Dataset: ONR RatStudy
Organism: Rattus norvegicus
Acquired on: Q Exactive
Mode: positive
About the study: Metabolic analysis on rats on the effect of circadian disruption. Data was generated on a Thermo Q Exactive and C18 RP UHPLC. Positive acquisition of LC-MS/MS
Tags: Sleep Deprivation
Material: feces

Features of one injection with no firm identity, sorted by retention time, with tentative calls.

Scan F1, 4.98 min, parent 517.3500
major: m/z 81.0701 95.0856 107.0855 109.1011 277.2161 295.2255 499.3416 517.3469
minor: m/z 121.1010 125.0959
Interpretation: Ion C29H50NaO6+, likely [M+Na]+ of C29H50O6; structure open. (p = 0.72).
Peaks:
- 81.0701 C6H9+
- 95.0856 C7H11+
- 107.0855 C8H11+
- 109.1011 C8H13+
- 125.0959 C8H13O+
- 499.3416 C29H48NaO5+
- 517.3469 precursor

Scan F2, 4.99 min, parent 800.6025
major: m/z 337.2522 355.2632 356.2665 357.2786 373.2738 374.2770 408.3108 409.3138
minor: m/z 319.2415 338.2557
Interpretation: Ion formula probably C48H82NO8+. This ion alone may not settle the call. (p = 0.76).
Peaks:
- 319.2415 C24H31+
- 337.2522 C24H33O+
- 355.2632 C24H35O2+
- 357.2786 C24H37O2+
- 373.2738 C24H37O3+
- 408.3108 C24H42NO4+

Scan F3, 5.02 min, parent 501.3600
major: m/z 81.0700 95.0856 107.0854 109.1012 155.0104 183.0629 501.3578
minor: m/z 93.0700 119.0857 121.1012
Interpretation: Low-mass fragments fit 119.0857 C9H11+, 109.1012 C8H13+, 107.0854 C8H11+, 95.0856 C7H11+, 93.0700 C7H9+, 81.0700 C6H9+.

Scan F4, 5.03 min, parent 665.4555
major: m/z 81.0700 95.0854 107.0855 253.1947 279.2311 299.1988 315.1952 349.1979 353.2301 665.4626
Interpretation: Low-mass fragments fit 107.0855 C8H11+, 95.0854 C7H11+, 81.0700 C6H9+.

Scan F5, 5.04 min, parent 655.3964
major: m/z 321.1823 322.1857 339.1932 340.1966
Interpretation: Ion formula probably C40H56NaO6+. (p = 0.75).
Peaks:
- 321.1823 C20H26NaO2+

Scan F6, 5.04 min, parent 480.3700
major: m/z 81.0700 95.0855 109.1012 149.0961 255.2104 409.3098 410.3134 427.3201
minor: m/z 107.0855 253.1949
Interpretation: Ion formula probably C28H50NO5+. A better scan would help confirm this. (p = 0.79).
Peaks:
- 81.0700 C6H9+
- 95.0855 C7H11+
- 107.0855 C8H11+
- 109.1012 C8H13+
- 149.0961 C10H13O+
- 253.1949 C19H25+
- 255.2104 C19H27+
- 409.3098 C28H41O2+
- 427.3201 C28H43O3+

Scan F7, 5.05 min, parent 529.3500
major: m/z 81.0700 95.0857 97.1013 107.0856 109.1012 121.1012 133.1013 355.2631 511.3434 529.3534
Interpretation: Ion C30H50NaO6+, likely [M+Na]+ of C30H50O6; structure open. A better scan would help confirm this. (p = 0.81).
Peaks:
- 81.0700 C6H9+
- 95.0857 C7H11+
- 97.1013 C7H13+
- 107.0856 C8H11+
- 109.1012 C8H13+
- 133.1013 C10H13+
- 511.3434 C30H48NaO5+
- 529.3534 precursor

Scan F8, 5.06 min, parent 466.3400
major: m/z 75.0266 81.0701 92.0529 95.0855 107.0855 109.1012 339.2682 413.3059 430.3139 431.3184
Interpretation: Low-mass fragments fit 109.1012 C8H13+, 107.0855 C8H11+, 95.0855 C7H11+, 81.0701 C6H9+.
